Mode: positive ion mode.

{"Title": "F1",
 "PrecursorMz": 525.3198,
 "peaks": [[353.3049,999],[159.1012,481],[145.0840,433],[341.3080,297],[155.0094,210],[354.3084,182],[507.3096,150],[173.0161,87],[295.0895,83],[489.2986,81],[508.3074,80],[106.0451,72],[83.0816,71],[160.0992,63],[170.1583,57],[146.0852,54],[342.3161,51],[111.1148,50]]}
Tentative composition C25H50O9P+. A better scan would help confirm this. Retention 8.9 min.

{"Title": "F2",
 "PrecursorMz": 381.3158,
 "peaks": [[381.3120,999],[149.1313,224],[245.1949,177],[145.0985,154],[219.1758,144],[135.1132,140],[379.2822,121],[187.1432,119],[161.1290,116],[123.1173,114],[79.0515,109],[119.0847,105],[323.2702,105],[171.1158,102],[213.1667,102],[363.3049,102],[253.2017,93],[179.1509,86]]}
Tentative composition C27H41O+. A better scan would help confirm this. Retention 8.9 min.

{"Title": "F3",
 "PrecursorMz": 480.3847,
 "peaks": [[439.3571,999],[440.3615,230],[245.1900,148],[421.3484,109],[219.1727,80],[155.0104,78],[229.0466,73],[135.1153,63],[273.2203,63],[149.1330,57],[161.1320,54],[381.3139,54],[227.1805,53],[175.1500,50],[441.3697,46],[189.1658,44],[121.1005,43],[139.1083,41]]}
Tentative composition C32H50NO2+. Another ion of the same compound would help confirm this. Retention 8.9 min.

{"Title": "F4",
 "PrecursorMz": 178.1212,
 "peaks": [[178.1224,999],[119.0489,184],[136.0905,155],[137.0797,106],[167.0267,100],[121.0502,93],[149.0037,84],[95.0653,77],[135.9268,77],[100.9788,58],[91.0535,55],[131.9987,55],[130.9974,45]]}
Small ions: 121.0502 C5H5N4+, 91.0535 C7H7+. Often a marker: 91.0535 (benzyl or tropylium); isomers are possible. Retention 9.0 min.

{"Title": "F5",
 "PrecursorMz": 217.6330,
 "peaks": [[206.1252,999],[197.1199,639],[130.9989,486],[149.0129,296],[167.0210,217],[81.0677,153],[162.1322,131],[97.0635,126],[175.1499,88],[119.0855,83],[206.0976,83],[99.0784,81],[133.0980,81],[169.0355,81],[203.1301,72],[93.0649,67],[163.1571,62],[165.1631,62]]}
No annotation. Retention 9.1 min.

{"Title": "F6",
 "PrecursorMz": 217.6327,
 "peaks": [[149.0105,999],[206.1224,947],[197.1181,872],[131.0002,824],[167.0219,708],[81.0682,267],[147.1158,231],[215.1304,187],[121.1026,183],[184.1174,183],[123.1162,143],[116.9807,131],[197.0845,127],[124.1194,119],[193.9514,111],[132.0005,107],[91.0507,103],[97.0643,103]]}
No confident match or formula. Retention 9.1 min.

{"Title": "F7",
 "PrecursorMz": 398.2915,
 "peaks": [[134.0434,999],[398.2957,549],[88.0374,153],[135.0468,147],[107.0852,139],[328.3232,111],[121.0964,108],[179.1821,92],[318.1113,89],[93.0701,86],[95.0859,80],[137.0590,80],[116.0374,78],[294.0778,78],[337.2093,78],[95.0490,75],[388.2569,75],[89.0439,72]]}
Small ions: 121.0964 C4H13N2O2+, 107.0852 C8H11+, 95.0490 C6H7O+. Retention 9.0 min.

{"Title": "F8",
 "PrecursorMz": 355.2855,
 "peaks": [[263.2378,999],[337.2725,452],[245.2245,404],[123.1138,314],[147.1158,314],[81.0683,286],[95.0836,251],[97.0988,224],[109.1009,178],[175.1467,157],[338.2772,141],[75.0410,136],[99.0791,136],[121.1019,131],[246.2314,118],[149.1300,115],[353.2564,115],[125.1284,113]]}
Composition C21H39O4+; not identified further. Retention 9.1 min.

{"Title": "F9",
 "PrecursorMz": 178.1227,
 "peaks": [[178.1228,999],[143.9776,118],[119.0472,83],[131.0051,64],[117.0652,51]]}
Tentative composition C11H16NO+. Retention 9.2 min.

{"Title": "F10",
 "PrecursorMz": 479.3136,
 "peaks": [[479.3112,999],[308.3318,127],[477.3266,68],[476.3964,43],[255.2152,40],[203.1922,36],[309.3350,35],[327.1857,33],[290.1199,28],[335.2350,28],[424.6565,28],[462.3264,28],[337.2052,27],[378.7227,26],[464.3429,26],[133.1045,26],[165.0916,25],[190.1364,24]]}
Tentative composition C24H48O7P+. Another ion of the same compound would help confirm this. Retention 9.2 min.

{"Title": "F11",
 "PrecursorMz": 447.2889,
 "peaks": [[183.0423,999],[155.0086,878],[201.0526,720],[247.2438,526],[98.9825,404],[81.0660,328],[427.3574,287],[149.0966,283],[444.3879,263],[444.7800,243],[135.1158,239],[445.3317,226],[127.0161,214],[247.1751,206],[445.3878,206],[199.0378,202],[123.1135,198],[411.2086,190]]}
Small ions: 135.1158 C10H15+. Retention 9.2 min.

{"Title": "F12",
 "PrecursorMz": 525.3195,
 "peaks": [[353.3037,999,"C22H41O3+"],[159.1010,302,"C8H15O3+"],[341.3040,159,"C21H41O3+"],[354.3104,140],[489.2973,133],[155.0087,114,"C3H8O5P+"],[145.0855,99,"C7H13O3+"],[88.0391,77],[522.3607,76],[247.0609,72],[355.3111,67],[83.0816,64],[507.3074,62,"C25H48O8P+ loss of H2O"],[81.0656,58],[260.0441,47],[198.9729,46],[201.1682,45],[211.0464,44]]}
C25H50O9P+; most likely C25H49O9P as [M+H]+. No structure assigned. (p = 0.73). Retention 8.9 min.

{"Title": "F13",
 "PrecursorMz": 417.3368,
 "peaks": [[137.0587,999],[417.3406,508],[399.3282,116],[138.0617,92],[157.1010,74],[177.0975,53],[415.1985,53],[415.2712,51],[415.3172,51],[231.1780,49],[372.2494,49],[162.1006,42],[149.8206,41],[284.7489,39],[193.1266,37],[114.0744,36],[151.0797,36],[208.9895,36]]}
Formula candidates: C27H45O3+ (score 0.73, explains 29%). If C27H45O3+: fragment formulas: 157.1010 C12H13+, 137.0587 C8H9O2+. Retention 9.0 min.

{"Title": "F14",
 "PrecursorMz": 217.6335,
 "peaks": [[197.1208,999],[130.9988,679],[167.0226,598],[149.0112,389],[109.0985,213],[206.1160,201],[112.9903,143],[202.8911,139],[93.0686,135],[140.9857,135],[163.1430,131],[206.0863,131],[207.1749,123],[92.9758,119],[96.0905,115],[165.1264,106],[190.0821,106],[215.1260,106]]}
No annotation. Retention 9.2 min.

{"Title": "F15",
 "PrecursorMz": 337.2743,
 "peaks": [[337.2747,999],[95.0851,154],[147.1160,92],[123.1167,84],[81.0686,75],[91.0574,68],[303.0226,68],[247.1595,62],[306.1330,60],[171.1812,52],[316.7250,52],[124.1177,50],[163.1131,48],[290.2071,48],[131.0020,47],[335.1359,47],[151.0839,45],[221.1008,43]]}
Small ions: 147.1160 C11H15+, 123.1167 C9H15+, 95.0851 C7H11+. Retention 9.1 min.

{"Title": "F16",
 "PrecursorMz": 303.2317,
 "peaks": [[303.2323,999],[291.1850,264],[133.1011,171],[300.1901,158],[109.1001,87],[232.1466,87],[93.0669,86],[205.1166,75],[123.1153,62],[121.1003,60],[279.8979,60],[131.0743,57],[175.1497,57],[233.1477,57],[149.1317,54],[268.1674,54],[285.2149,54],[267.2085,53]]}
Losses from the precursor: 2 H2O to 267.2085. Small ions: 149.1317 C11H17+, 133.1011 C10H13+, 121.1003 C9H13+, 109.1001 C8H13+. Retention 9.3 min.

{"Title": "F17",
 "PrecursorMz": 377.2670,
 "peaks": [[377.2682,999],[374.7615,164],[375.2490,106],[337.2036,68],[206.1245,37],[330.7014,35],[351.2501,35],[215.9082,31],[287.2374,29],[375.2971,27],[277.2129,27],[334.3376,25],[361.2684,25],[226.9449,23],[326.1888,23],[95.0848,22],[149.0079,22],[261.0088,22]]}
Tentative composition C23H37O4+. A better scan would help confirm this. Retention 9.1 min.

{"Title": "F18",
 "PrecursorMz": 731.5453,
 "peaks": [[377.2666,999,"C23H37O4+"],[378.2699,231],[374.2576,132],[374.7614,72],[551.3990,71],[551.9043,51],[379.2745,30],[337.2046,25]]}
Composition C42H76NaO8+; not identified further. A better scan would help confirm this. (p = 0.91). Retention 9.2 min.

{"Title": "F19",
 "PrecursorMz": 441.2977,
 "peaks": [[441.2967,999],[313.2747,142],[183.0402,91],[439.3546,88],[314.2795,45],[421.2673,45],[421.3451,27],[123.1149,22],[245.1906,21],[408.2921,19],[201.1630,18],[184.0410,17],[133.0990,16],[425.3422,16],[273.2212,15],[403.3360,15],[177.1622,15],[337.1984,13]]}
Tentative composition C26H42NaO4+. Another ion of the same compound would help confirm this. Retention 9.0 min.

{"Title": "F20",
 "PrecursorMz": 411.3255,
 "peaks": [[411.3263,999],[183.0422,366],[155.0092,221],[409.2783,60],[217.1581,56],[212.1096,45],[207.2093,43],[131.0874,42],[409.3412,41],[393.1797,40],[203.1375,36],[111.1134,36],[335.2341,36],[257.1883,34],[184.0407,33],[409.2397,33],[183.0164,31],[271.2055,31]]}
Not annotated. Retention 9.0 min.

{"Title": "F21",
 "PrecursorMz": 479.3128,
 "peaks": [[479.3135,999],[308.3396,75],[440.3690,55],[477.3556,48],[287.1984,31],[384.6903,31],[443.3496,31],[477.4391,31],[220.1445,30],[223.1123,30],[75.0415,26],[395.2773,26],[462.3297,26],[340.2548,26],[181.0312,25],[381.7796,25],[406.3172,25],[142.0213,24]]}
Tentative composition C24H48O7P+. Another ion of the same compound would help confirm this. Retention 9.2 min.

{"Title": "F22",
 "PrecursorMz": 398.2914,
 "peaks": [[134.0441,999,"C4H8NO4+"],[398.2899,604,"C22H40NO5+ (precursor)"],[380.2763,98,"C22H38NO4+ loss of H2O"],[116.0320,92],[95.0853,89,"C7H11+"],[162.0727,88],[88.0339,81],[396.2499,59],[81.0683,49],[141.0728,46],[239.2494,46],[146.1036,45],[163.1456,45],[223.1529,45,"C10H23O5+"],[344.2723,45],[135.0323,43],[107.0840,39],[189.1649,39]]}
C22H40NO5+; most likely C22H39NO5 as [M+H]+. No structure assigned. (p = 0.82). Retention 9.0 min.

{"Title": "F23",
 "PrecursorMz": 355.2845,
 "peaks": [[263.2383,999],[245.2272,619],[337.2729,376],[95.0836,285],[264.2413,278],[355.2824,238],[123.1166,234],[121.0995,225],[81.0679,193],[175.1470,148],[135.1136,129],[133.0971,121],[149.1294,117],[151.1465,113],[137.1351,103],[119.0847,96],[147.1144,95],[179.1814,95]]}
Composition C21H39O4+; not identified further. A better scan would help confirm this. Retention 9.1 min.

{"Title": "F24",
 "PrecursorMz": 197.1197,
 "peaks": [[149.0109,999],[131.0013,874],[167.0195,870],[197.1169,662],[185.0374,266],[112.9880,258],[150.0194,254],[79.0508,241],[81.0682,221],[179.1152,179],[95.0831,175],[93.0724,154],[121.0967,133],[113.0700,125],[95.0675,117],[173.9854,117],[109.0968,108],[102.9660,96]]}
Small ions: 121.0967 C4H13N2O2+. Retention 9.1 min.

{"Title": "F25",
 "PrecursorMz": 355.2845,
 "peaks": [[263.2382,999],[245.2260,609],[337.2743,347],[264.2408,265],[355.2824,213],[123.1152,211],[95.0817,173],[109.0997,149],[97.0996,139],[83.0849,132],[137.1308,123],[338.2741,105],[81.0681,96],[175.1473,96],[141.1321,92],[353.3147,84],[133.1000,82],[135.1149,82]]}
Composition C21H39O4+; not identified further. A better scan would help confirm this. Retention 9.1 min.

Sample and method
Organism: Mus musculus
Acquired on: maXis
Preparation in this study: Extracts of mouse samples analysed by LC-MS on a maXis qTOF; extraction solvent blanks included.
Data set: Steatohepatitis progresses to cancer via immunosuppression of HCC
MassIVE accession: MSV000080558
